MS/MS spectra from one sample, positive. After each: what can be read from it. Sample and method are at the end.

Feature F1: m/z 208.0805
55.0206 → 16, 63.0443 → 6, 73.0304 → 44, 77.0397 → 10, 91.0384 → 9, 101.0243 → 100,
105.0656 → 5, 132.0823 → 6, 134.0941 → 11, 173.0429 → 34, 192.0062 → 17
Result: Losses from the precursor: H2O + NH3 to 173.0429. Small ions: 91.0384 C3H7O3+, 77.0397 C6H5+, 63.0443 C2H7O2+. No confident formula. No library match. RT 168 s.

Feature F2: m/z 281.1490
66.0373 → 3, 72.0857 → 13, 78.0508 → 5, 79.0543 → 5 C6H7+, 89.0398 → 28 C7H5+, 91.0513 → 7 C2H7N2O2+,
110.0733 → 4, 117.0347 → 47 C8H5O+, 119.0546 → 4, 123.0919 → 8 C7H11N2+, 134.0410 → 6, 136.0770 → 7,
137.0737 → 4, 145.0288 → 79 C9H5O2+, 146.0699 → 5, 149.0574 → 22, 150.0287 → 8, 151.0298 → 5,
165.0552 → 12 C9H9O3+, 177.0547 → 100 C10H9O3+, 187.0900 → 6, 221.0091 → 6, 245.1331 → 13, 246.1123 → 5 C14H16NO3+ loss of H2O + NH3,
248.9911 → 6, 263.1304 → 13
Result: Best ion formula, uncertain: C14H21N2O4+. RT 168 s.
Candidates for C14H20N2O4 [M+H]+, with the chance of each: COc1cc(C=CC(=O)NCC(O)CCN)ccc1O (0.08) | COc1cc(C=CC(O)=NCCC(O)CN)ccc1O (0.08) | COc1cc(C=CC(=O)N(O)CCCCN)ccc1O (0.04) | something else (0.80)

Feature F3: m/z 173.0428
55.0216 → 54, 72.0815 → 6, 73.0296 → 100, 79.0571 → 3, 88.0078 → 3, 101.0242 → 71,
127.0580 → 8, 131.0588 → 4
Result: Small ions: 73.0296 C3H5O2+. No confident formula. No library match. RT 167 s.

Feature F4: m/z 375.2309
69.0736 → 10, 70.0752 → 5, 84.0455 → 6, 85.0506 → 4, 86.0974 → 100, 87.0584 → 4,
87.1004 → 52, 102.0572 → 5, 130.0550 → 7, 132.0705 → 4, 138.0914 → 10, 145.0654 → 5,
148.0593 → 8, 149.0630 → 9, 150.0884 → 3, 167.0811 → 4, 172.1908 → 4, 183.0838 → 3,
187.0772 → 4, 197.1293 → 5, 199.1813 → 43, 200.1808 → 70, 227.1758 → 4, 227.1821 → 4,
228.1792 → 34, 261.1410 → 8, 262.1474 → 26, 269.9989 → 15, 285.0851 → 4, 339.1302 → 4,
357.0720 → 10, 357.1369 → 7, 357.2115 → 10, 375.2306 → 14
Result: Best ion formula, uncertain: C17H32N3O6+. The selected precursor is its M+1 isotope peak. RT 166 s.

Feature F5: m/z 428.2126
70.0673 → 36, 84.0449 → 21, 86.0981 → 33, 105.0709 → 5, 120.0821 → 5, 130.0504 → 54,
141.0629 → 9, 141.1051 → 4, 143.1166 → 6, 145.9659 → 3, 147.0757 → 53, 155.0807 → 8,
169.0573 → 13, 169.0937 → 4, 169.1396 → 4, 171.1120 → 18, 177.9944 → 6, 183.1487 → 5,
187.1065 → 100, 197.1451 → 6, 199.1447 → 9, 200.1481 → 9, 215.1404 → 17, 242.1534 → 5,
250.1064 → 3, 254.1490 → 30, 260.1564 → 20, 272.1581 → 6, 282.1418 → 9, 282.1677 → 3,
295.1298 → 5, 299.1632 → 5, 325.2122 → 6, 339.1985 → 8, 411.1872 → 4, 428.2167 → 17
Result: Small ions: 147.0757 C5H11N2O3+, 130.0504 C5H8NO3+, 84.0449 C4H6NO+. Commonly read as 84.0449 (glutamate or glutamine fragment), though other structures fit. No confident formula. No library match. RT 166 s.

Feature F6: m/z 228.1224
53.0434 → 11, 55.0593 → 10, 57.0714 → 12, 67.0547 → 17 C5H7+, 70.0660 → 16 C4H8N+, 77.0383 → 17 C6H5+,
79.0553 → 27 C6H7+, 80.0500 → 27 C5H6N+, 81.0344 → 29 C5H5O+, 82.0658 → 27 C5H8N+, 83.0506 → 21, 84.0827 → 14,
91.0556 → 32, 93.0615 → 15, 94.0674 → 41, 107.0415 → 10, 108.0466 → 13, 110.0610 → 30 C6H8NO+,
117.0555 → 14 C5H9O3+, 121.1000 → 10, 122.0609 → 59 C7H8NO+, 123.0698 → 22, 128.0640 → 11, 129.0697 → 11 C10H9+ loss of CH9NO4,
130.0657 → 15 C9H8N+ loss of C2H10O4, 136.1097 → 25, 138.1257 → 30, 144.0870 → 10, 146.0625 → 10, 146.0953 → 14 C10H12N+ loss of CH6O4,
164.0691 → 12, 164.1089 → 39, 165.1183 → 14, 166.1227 → 100 C10H16NO+ loss of CH2O3, 184.0716 → 14, 210.1103 → 39
Result: Likely formula C11H17NO4 ([M+H]+, ion C11H18NO4+). RT 167 s.

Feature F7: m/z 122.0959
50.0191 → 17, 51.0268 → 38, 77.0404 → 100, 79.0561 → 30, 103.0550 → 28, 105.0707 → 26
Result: Best ion formula, uncertain: C8H12N+. Another ion of the same compound would help confirm this. Some main peaks are unassigned, so the spectrum may be mixed. RT 166 s.

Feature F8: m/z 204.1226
56.0587 → 10, 57.0582 → 8, 69.0712 → 47, 86.0652 → 12, 86.0958 → 100 C5H12N+, 95.0589 → 11,
95.0771 → 4, 101.0551 → 6, 144.0837 → 7
Result: Best ion formula, uncertain: C9H18NO4+. RT 168 s.

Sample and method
Source given for the study: vinegar
Instrument: Agilent 5977B,  TripleTOF5600
Material: commercial vinegar
Data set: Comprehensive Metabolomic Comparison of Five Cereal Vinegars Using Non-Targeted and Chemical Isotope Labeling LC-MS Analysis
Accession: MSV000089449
